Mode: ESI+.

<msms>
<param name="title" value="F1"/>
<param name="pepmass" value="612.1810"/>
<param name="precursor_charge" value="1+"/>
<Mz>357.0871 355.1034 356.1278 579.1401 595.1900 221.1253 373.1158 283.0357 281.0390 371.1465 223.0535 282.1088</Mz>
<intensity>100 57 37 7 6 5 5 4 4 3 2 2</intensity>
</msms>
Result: Tentative formulas, best first: C29H30N3O12+ (score 0.22, explains 87%). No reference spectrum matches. RT 20.8 min.

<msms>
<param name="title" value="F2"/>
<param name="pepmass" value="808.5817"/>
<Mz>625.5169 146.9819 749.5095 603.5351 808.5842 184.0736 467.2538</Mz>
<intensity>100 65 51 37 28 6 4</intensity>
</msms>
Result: Ion formula probably C44H84NNaO8P+. Likely class: Glycerophospholipids. RT 21.0 min.
Annotated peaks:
- 146.9819 C2H5NaO4P+
- 467.2538 C23H41NaO6P+
- 603.5351 C39H71O4+
- 749.5095 C41H75NaO8P+ (loss of C3H9N)
- 808.5842 C44H84NNaO8P+ precursor

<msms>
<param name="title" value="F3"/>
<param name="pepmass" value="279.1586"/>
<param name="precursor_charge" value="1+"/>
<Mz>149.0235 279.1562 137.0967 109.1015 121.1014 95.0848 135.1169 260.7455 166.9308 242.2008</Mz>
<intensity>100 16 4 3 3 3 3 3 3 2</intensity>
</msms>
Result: Tentatively Dibutyl phthalate, CCCCOC(=O)c1ccccc1C(=O)OCCCC or a related isomer (C16H22O4, [M+H]+). Likely class: Benzene and substituted derivatives. RT 21.1 min.
Chance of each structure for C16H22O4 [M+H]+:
- Dibutyl phthalate, CCCCOC(=O)c1ccccc1C(=O)OCCCC, p=0.51
- Diisobutyl phthalate, CC(C)COC(=O)c1ccccc1C(=O)OCC(C)C, p=0.07
- MEHP, CCCCC(CC)COC(=O)c1ccccc1C(=O)O, p=0.05
- not listed, p=0.37
Annotated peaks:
- 137.0967 C9H13O+
- 149.0235 C8H5O3+
- 279.1562 C16H23O4+ precursor

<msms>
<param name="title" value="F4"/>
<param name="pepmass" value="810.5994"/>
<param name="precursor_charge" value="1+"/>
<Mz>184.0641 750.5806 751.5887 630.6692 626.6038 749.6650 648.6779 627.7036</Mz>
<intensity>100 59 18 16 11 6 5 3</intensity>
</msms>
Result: Probably PC 38:4, C46H84NO8P, as [M+H]+. RT 21.1 min.
Annotated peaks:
- 750.5806 C44H81NO6P+ (loss of C2H4O2)
- 751.5887 C44H82NO6P+•

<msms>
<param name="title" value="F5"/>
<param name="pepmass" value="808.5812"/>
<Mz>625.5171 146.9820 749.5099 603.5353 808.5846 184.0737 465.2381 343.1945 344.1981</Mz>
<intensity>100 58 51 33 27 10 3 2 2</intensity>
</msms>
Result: Ion formula probably C44H84NNaO8P+. Likely class: Glycerophospholipids. RT 21.2 min.
Annotated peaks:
- 146.9820 C2H5NaO4P+
- 603.5353 C39H71O4+
- 749.5099 C41H75NaO8P+ (loss of C3H9N)
- 808.5846 C44H84NNaO8P+ precursor

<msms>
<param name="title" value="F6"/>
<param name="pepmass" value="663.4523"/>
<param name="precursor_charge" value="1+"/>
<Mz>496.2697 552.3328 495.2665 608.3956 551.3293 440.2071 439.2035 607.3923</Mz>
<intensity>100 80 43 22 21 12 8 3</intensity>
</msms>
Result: [M+H]+ of C42H63O4P, probably Tris(2,4-di-tert-butylphenyl)phosphate, CC(C)(C)c1ccc(OP(=O)(Oc2ccc(C(C)(C)C)cc2C(C)(C)C)Oc2ccc(C(C)(C)C)cc2C(C)(C)C)c(C(C)(C)C)c1. RT 21.3 min.

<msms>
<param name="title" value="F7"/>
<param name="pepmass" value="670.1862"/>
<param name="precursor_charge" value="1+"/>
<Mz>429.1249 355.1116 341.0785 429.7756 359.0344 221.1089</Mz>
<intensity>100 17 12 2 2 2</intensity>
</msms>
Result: Likely siloxane background ion. A better scan would help confirm this. RT 21.4 min.

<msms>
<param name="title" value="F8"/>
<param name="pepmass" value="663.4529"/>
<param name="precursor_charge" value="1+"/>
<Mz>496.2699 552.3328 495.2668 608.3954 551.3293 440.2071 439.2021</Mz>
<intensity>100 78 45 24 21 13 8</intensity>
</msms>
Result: [M+H]+ of C42H63O4P, probably Tris(2,4-di-tert-butylphenyl)phosphate, CC(C)(C)c1ccc(OP(=O)(Oc2ccc(C(C)(C)C)cc2C(C)(C)C)Oc2ccc(C(C)(C)C)cc2C(C)(C)C)c(C(C)(C)C)c1. RT 21.5 min.

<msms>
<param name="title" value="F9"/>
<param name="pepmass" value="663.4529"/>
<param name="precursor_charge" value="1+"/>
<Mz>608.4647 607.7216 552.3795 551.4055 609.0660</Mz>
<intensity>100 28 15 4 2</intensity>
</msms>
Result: The ion is C42H64O4P+. A better scan would help confirm this. Some main peaks are unassigned, so the spectrum may be mixed. RT 21.5 min.

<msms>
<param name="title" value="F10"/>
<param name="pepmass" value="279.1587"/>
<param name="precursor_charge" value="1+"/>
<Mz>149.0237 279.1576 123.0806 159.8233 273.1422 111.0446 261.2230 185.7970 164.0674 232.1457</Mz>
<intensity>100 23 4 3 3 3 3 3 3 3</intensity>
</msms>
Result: Tentatively Dibutyl phthalate, CCCCOC(=O)c1ccccc1C(=O)OCCCC or a related isomer (C16H22O4, [M+H]+). Likely class: Benzene and substituted derivatives. RT 21.5 min.
Chance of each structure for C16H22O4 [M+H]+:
- Dibutyl phthalate, CCCCOC(=O)c1ccccc1C(=O)OCCCC, p=0.51
- Diisobutyl phthalate, CC(C)COC(=O)c1ccccc1C(=O)OCC(C)C, p=0.07
- MEHP, CCCCC(CC)COC(=O)c1ccccc1C(=O)O, p=0.05
- not listed, p=0.37
Annotated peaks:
- 123.0806 C8H11O+
- 149.0237 C8H5O3+
- 279.1576 C16H23O4+ precursor

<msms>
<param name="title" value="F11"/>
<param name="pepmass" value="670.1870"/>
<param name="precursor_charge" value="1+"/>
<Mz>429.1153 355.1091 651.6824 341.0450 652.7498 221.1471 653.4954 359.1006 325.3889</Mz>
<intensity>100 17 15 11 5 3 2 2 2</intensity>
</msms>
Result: Likely siloxane background ion. A better scan would help confirm this. RT 21.5 min.

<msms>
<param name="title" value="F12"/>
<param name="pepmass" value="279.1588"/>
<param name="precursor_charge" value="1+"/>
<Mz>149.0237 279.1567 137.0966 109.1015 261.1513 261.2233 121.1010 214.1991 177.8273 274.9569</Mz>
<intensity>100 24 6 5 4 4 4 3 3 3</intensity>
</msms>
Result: Tentatively Dibutyl phthalate, CCCCOC(=O)c1ccccc1C(=O)OCCCC or a related isomer (C16H22O4, [M+H]+). Likely class: Benzene and substituted derivatives. RT 21.8 min.
Chance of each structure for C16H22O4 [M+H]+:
- Dibutyl phthalate, CCCCOC(=O)c1ccccc1C(=O)OCCCC, p=0.51
- Diisobutyl phthalate, CC(C)COC(=O)c1ccccc1C(=O)OCC(C)C, p=0.07
- MEHP, CCCCC(CC)COC(=O)c1ccccc1C(=O)O, p=0.05
- not listed, p=0.37
Annotated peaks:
- 109.1015 C8H13+
- 137.0966 C9H13O+
- 149.0237 C8H5O3+
- 279.1567 C16H23O4+ precursor

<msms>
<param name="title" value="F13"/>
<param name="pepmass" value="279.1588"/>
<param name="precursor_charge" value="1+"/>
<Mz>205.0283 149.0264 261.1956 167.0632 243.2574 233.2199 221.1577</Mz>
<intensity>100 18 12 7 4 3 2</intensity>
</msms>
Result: The ion is C16H23O4+. A better scan would help confirm this. Some main peaks are unassigned, so the spectrum may be mixed. RT 21.8 min.

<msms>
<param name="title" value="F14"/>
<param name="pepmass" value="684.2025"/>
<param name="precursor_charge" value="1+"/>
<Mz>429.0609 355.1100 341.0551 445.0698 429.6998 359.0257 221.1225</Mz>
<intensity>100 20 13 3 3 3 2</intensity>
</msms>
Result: Likely siloxane background ion. A better scan would help confirm this. RT 21.8 min.

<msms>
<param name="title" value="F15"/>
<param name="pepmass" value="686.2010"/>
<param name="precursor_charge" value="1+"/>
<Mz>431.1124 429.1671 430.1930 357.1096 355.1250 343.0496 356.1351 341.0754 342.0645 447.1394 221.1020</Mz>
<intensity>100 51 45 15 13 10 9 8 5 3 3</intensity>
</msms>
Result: Likely siloxane background ion. A better scan would help confirm this. RT 21.9 min.

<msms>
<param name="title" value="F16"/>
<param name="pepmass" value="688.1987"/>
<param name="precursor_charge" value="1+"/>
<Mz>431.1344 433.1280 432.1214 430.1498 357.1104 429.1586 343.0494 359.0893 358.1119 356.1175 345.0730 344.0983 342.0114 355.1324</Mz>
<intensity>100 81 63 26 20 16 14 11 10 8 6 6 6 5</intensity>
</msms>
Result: Tentative formulas, best first: C34H35NNaO13+ (score 0.13, explains 93%). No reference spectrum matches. RT 21.9 min.

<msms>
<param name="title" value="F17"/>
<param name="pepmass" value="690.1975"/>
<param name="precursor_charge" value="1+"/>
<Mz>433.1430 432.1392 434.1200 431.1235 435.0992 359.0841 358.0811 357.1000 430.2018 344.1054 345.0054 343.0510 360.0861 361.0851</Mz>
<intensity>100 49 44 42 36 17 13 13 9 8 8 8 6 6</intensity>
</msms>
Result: Tentative formulas, best first: C27H36N3O18+ (score 0.08, explains 95%). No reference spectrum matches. RT 21.9 min.

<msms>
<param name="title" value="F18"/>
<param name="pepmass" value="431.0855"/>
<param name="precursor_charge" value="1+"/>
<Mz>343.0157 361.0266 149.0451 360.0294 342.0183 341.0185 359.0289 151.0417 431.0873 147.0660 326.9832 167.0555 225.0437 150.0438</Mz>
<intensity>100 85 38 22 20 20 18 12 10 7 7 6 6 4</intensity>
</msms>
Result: Likely metal adduct ion. RT 22.0 min.

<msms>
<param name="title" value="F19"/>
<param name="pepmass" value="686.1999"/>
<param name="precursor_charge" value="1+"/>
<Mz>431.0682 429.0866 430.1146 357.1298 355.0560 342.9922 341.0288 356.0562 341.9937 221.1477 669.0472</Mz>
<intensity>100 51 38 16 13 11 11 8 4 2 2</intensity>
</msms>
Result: Likely siloxane background ion. A better scan would help confirm this. RT 22.0 min.

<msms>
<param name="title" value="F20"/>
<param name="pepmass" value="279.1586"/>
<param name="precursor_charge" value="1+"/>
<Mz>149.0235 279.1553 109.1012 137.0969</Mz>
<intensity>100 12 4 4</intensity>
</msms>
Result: Tentatively Dibutyl phthalate, CCCCOC(=O)c1ccccc1C(=O)OCCCC or a related isomer (C16H22O4, [M+H]+). Likely class: Benzene and substituted derivatives. RT 22.1 min.
Chance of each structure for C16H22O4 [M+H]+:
- Dibutyl phthalate, CCCCOC(=O)c1ccccc1C(=O)OCCCC, p=0.52
- Diisobutyl phthalate, CC(C)COC(=O)c1ccccc1C(=O)OCC(C)C, p=0.07
- MEHP, CCCCC(CC)COC(=O)c1ccccc1C(=O)O, p=0.05
- not listed, p=0.36
Annotated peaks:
- 109.1012 C8H13+
- 137.0969 C9H13O+
- 149.0235 C8H5O3+

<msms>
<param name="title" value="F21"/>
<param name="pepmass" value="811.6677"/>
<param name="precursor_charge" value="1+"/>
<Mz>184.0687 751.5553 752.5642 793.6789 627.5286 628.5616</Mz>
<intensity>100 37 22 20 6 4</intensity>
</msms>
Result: Ion formula probably C47H92N2O6P+. A better scan would help confirm this. RT 22.5 min.

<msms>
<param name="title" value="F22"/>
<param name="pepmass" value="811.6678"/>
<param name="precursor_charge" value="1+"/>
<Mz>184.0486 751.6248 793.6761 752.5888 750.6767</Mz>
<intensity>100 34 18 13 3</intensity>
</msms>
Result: The ion is C47H92N2O6P+. A better scan would help confirm this. RT 22.7 min.

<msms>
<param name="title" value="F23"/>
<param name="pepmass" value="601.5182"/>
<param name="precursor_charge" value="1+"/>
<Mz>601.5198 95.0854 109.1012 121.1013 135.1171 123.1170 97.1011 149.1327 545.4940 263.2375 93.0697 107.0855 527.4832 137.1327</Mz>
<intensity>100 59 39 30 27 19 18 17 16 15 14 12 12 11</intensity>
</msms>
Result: C39H69O4+; most likely C39H70O5 as [M+H-H2O]+. No structure assigned. RT 22.7 min.
Annotated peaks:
- 93.0697 C7H9+
- 95.0854 C7H11+
- 97.1011 C7H13+
- 107.0855 C8H11+
- 109.1012 C8H13+
- 121.1013 C9H13+
- 123.1170 C9H15+
- 135.1171 C10H15+
- 137.1327 C10H17+
- 149.1327 C11H17+
- 263.2375 C18H31O+
- 527.4832 C36H63O2+ (loss of C3H6O2)
- 545.4940 C36H65O3+ (loss of C3H4O)
- 601.5198 C39H69O4+ precursor

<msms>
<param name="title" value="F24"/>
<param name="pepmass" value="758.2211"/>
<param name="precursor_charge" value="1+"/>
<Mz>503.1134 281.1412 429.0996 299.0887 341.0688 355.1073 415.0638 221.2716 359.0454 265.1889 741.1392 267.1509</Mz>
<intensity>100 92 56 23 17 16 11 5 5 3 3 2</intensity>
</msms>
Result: Likely siloxane background ion. A better scan would help confirm this. RT 22.8 min.

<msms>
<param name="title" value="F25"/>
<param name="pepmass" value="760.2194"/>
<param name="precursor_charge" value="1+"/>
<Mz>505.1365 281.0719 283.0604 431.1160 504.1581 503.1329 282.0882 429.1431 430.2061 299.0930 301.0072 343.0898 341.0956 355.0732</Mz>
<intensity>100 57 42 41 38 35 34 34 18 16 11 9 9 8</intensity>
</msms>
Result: Likely siloxane background ion. A better scan would help confirm this. RT 23.0 min.

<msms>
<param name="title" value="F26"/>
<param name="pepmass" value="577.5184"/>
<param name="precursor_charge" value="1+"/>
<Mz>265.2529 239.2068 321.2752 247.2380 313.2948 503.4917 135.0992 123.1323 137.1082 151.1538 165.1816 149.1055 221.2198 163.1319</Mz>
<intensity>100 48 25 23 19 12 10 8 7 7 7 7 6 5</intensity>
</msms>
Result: Ion formula probably C37H69O4+. RT 23.4 min.

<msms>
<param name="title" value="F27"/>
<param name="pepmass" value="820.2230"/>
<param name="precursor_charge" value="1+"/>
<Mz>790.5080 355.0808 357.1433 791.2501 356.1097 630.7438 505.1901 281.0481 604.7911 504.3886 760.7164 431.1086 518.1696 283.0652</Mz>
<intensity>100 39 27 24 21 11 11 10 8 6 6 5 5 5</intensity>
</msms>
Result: Likely siloxane background ion. A better scan would help confirm this. RT 23.4 min.

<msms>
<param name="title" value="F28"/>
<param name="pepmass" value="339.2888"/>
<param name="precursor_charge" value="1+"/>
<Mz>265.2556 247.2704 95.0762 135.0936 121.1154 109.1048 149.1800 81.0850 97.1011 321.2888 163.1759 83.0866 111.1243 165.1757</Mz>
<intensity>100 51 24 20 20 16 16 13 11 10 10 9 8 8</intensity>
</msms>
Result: Ion formula probably C21H39O3+. Some main peaks are unassigned, so the spectrum may be mixed. RT 23.4 min.

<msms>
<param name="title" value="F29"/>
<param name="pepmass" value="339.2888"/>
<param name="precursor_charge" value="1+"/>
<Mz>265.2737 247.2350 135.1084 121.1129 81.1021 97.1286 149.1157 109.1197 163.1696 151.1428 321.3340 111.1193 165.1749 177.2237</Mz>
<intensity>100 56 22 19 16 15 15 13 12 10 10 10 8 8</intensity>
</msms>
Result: Ion formula probably C21H39O3+. A better scan would help confirm this. Some main peaks are unassigned, so the spectrum may be mixed. RT 23.6 min.

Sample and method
Species: Homo sapiens
Mass spectrometer: LTQ Orbitrap Velos
Time: 24 h
Method: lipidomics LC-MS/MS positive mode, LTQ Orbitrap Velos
Extract: chloroform/methanol lipid phase (MPLEx)
Treatment: Ebola virus infection
Material: hepatocarcinoma cell line cells
Title: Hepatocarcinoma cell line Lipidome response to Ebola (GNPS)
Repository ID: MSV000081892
